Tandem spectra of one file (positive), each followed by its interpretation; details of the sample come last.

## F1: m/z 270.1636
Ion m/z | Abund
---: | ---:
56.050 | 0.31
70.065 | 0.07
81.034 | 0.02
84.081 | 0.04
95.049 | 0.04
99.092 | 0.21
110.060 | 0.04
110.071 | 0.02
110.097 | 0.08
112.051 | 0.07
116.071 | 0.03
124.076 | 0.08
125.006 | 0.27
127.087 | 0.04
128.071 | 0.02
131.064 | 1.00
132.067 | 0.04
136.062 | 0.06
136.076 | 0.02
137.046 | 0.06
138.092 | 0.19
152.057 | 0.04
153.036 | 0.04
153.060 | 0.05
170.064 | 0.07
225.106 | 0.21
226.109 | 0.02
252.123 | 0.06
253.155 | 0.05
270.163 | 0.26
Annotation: [M+H]+ of C13H23N3OS; best candidate, uncertain: C=C(NC)NCCSCc1ccc(CN(C)C)o1. Likely class: Organonitrogen compounds. Confidence 0.52. It comes off at 25 s.
Annotated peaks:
  270.163 C13H24N3OS+ precursor
  225.106 C11H17N2OS+ (loss of C2H7N)
  170.064 C8H12NOS+
  153.036 C8H9OS+
  138.092 C8H12NO+
  131.064 C5H11N2S+
  127.087 C6H11N2O+
  125.006 C6H5OS+
  124.076 C7H10NO+
  112.051 C4H6N3O+
  110.097 C7H12N+
  99.092 C5H11N2+
  95.049 C6H7O+
  70.065 C4H8N+
  56.050 C3H6N+
Candidates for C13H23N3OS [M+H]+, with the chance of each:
  C=C(NC)NCCSCc1ccc(CN(C)C)o1 0.52
  something else 0.48

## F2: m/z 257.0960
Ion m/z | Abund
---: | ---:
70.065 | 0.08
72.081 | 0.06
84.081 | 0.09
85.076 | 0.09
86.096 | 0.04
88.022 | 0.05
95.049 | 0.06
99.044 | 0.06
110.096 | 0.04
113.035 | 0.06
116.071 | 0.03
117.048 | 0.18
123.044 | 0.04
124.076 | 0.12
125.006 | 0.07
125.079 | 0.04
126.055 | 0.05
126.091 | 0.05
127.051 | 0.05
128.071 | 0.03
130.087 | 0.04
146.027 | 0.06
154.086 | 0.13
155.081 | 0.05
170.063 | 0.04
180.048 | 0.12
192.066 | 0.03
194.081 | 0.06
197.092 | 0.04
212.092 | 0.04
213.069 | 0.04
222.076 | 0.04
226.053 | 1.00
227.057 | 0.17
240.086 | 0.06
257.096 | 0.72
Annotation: Neutral losses: CH5N to 226.053. Small ions: 155.081 C7H11N2O2+, 154.086 C8H12NO2+, 126.091 C7H12NO+, 124.076 C7H10NO+, 113.035 C4H5N2O2+, 99.044 C5H7O2+, 95.049 C6H7O+, 85.076 C4H9N2+, 84.081 C5H10N+, 72.081 C4H10N+, 70.065 C4H8N+. Formula candidates: C11H17N2O3S+ (score 0.25, explains 90%). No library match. It comes off at 27 s.

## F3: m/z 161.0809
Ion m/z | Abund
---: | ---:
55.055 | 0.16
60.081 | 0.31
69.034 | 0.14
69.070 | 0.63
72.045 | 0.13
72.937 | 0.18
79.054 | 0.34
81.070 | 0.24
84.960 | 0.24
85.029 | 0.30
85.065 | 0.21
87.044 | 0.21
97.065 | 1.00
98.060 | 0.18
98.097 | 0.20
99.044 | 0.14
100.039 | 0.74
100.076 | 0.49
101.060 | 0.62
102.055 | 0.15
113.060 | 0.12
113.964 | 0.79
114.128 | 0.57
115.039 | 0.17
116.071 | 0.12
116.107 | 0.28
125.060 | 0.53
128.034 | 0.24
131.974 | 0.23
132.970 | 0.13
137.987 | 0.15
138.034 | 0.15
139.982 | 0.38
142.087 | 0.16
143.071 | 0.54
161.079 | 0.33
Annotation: Likely formula C7H12O4 ([M+H]+, ion C7H13O4+). It comes off at 27 s.

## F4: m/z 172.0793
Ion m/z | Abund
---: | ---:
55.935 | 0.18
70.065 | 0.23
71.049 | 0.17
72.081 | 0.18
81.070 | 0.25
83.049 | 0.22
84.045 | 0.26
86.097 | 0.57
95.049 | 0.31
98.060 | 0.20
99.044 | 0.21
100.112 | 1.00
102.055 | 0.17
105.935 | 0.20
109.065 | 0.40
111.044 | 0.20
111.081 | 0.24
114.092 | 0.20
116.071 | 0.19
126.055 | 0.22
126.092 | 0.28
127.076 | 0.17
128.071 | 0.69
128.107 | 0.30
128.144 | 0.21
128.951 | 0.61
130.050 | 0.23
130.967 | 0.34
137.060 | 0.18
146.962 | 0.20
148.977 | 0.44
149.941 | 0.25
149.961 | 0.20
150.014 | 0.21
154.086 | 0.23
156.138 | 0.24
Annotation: Small ions: 126.092 C7H12NO+, 114.092 C6H12NO+, 111.081 C7H11O+, 109.065 C7H9O+, 100.112 C6H14N+, 98.060 C5H8NO+, 95.049 C6H7O+, 86.097 C5H12N+, 84.045 C4H6NO+, 83.049 C5H7O+, 81.070 C6H9+, 72.081 C4H10N+, 71.049 C4H7O+, 70.065 C4H8N+. Formula: undetermined. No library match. It comes off at 28 s.

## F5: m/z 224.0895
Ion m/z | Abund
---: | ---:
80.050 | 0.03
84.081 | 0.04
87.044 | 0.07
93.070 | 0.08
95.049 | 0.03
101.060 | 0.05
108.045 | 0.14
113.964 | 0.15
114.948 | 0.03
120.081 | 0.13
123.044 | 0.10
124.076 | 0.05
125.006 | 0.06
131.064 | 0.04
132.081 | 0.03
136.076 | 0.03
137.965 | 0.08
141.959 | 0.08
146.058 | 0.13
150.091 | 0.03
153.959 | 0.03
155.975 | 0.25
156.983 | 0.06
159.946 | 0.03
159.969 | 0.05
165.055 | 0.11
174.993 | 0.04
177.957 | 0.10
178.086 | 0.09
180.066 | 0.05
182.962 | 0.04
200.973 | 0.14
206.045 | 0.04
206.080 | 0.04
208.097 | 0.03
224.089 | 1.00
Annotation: Ion formula C9H15NNaO4+; adduct and structure open. This ion alone may not settle the call. It comes off at 38 s.

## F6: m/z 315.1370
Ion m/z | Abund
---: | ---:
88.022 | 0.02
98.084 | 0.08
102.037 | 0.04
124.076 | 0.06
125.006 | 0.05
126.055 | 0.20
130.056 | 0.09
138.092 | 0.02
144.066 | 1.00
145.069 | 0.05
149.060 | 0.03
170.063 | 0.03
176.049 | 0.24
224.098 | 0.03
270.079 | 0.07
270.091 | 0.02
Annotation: Small ions: 144.066 C6H10NO3+, 126.055 C6H8NO2+, 124.076 C7H10NO+. Formula candidates: C14H23N2O4S+ (score 0.08, explains 83%). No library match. It comes off at 58 s.

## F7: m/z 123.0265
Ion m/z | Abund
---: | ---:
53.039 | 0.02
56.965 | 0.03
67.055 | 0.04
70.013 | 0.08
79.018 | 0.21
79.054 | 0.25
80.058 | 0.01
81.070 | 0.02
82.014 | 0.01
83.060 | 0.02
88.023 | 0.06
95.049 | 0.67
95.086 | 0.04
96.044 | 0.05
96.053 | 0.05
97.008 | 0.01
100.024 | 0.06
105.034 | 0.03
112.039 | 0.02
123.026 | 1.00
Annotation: Formula: undetermined. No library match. It comes off at 121 s.

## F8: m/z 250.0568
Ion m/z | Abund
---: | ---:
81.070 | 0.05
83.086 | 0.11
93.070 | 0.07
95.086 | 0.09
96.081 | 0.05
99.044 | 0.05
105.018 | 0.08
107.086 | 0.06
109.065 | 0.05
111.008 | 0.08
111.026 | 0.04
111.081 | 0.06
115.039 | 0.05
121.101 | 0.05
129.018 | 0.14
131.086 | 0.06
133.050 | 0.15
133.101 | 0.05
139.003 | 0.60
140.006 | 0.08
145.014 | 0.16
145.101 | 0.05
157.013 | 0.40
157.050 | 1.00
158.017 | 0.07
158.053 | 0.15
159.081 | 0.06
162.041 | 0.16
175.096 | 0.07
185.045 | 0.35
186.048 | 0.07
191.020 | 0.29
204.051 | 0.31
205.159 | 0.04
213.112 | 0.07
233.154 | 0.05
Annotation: Neutral losses: CH2O2 to 204.051. Small ions: 157.013 C6H5O5+, 133.050 C5H9O4+, 129.018 C5H5O4+, 111.008 C5H3O3+, 105.018 C3H5O4+, 96.081 C6H10N+. Formula: undetermined. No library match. It comes off at 158 s.

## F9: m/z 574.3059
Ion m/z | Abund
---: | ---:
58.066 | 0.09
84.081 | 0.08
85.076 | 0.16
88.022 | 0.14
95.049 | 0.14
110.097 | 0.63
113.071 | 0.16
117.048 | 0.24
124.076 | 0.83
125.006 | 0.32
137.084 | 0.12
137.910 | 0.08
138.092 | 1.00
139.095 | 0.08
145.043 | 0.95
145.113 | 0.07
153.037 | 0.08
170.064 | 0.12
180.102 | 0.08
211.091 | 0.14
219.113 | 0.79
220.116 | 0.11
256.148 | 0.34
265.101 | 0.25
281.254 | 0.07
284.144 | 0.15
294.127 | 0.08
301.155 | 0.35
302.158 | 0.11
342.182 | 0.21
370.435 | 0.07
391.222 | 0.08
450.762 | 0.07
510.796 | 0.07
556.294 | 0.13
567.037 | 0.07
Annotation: Likely formula C29H43N5O5S ([M+H]+, ion C29H44N5O5S+). Confidence 0.80. It comes off at 164 s.
Annotated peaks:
  556.294 C29H42N5O4S+ (loss of H2O)
  294.127 C14H20N3O2S+
  256.148 C12H22N3OS+
  219.113 C12H15N2O2+
  211.091 C10H15N2OS+
  180.102 C10H14NO2+
  170.064 C8H12NOS+
  153.037 C8H9OS+
  145.043 C5H9N2OS+
  138.092 C8H12NO+
  137.084 C8H11NO+•
  125.006 C6H5OS+
  124.076 C7H10NO+
  117.048 C4H9N2S+
  113.071 C5H9N2O+
  110.097 C7H12N+
  95.049 C6H7O+
  88.022 C3H6NS+
  85.076 C4H9N2+
  84.081 C5H10N+
  58.066 C3H8N+

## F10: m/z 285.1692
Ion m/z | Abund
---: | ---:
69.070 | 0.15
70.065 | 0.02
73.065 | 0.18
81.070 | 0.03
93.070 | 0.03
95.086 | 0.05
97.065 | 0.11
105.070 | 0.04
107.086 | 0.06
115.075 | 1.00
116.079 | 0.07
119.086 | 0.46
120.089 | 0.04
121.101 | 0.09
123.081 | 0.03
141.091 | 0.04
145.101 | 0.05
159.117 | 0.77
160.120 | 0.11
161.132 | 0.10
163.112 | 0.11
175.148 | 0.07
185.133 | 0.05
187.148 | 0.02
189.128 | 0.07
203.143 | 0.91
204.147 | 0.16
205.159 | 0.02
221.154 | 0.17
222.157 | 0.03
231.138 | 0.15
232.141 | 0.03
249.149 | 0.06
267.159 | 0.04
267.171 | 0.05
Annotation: Likely formula C15H24O5 ([M+H]+, ion C15H25O5+). Confidence 0.77. It comes off at 168 s.
Annotated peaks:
  249.149 C15H21O3+ (loss of 2 H2O)
  231.138 C15H19O2+ (loss of 3 H2O)
  221.154 C14H21O2+ (loss of CH2O2 + H2O)
  203.143 C14H19O+ (loss of CH6O4)
  189.128 C13H17O+ (loss of C2H8O4)
  185.133 C14H17+
  175.148 C13H19+
  163.112 C11H15O+
  161.132 C12H17+
  159.117 C12H15+
  145.101 C11H13+
  141.091 C8H13O2+
  121.101 C9H13+
  119.086 C9H11+
  115.075 C6H11O2+
  107.086 C8H11+
  97.065 C6H9O+
  95.086 C7H11+
  73.065 C4H9O+
  69.070 C5H9+

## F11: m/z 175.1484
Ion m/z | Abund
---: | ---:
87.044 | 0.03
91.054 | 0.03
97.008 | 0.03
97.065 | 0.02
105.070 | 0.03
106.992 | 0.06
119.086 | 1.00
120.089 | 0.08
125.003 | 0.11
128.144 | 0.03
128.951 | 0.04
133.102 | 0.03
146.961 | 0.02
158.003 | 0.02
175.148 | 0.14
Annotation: Tentative composition C13H19+. This ion alone may not settle the call. Confidence 0.87. It comes off at 169 s.
Annotated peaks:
  175.148 C13H19+ precursor
  119.086 C9H11+ (loss of C4H8)

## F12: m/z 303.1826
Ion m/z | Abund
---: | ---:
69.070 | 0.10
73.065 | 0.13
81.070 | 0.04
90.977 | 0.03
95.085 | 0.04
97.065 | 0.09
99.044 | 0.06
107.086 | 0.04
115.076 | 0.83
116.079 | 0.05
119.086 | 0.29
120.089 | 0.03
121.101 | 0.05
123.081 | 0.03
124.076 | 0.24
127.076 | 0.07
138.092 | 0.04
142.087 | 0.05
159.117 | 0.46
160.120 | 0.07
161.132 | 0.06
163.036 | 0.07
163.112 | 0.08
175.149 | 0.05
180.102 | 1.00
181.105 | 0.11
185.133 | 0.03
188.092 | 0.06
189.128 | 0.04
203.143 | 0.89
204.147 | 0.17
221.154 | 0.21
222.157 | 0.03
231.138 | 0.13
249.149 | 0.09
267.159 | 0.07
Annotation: Small ions: 161.132 C12H17+, 159.117 C12H15+, 127.076 C7H11O2+, 124.076 C7H10NO+, 119.086 C9H11+, 115.076 C6H11O2+, 99.044 C5H7O2+, 97.065 C6H9O+, 73.065 C4H9O+, 69.070 C5H9+. Formula: undetermined. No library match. It comes off at 171 s.

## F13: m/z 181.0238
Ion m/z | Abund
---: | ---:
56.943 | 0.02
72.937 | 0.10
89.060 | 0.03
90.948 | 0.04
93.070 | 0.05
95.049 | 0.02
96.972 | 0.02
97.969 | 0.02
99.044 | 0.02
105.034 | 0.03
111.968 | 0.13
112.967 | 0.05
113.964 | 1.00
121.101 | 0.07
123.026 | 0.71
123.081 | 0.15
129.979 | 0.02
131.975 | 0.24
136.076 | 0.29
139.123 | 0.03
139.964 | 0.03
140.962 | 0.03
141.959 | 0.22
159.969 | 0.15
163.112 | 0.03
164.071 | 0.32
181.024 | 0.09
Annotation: Reads as inorganic or metal-containing ion. Confidence 0.80. It comes off at 178 s.

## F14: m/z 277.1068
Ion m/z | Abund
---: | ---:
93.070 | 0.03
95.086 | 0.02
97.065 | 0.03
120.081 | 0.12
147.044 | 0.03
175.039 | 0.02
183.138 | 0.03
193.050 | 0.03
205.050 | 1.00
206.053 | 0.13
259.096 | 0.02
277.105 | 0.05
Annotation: Formula candidates: C15H17O5+ (score 0.88, explains 76%). The first would be C15H16O5 as [M+H]+. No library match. It comes off at 181 s.

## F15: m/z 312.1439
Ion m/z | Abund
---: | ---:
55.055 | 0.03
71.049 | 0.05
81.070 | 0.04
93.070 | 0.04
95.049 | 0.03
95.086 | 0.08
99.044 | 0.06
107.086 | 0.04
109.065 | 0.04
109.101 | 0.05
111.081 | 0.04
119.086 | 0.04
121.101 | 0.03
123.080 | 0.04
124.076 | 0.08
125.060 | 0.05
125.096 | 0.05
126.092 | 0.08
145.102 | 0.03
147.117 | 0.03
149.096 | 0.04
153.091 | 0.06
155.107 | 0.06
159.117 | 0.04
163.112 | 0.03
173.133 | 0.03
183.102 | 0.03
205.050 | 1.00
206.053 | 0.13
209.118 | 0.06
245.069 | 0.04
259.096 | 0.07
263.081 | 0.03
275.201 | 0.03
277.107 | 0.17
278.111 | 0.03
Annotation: Tentative composition C15H22NO6+. This scan alone may not settle the call. Much of the strong signal is not assigned to this ion. It comes off at 183 s.

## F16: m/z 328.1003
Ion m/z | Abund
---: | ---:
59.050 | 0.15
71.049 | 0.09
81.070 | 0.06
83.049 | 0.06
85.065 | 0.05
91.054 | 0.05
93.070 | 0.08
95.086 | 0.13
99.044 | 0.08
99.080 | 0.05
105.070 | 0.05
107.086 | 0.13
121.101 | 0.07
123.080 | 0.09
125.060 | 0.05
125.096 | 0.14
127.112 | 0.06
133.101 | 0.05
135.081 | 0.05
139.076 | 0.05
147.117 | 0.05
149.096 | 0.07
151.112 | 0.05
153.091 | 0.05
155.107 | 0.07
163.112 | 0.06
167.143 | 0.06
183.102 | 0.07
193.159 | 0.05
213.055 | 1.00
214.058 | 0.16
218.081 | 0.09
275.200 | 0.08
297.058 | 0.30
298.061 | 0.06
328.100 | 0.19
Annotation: Neutral losses: CH5N to 297.058. Formula candidates: C18H18NO3S+ (score 0.83, explains 83%). The first would be C18H17NO3S as [M+H]+. If C18H18NO3S+: fragments: 297.058 C17H13O3S+, 218.081 C12H12NO3+, 213.055 C13H9O3+, 153.091 C9H13O2+, 149.096 C10H13O+, 139.076 C8H11O2+, 135.081 C9H11O+, 133.101 C10H13+, 125.096 C8H13O+, 125.060 C7H9O2+, 123.080 C8H11O+, 121.101 C9H13+, 107.086 C8H11+, 105.070 C8H9+, 99.080 C6H11O+, 99.044 C5H7O2+, 95.086 C7H11+, 93.070 C7H9+, 91.054 C7H7+, 85.065 C5H9O+, 83.049 C5H7O+, 81.070 C6H9+, 71.049 C4H7O+, 59.050 C3H7O+. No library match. It comes off at 197 s.
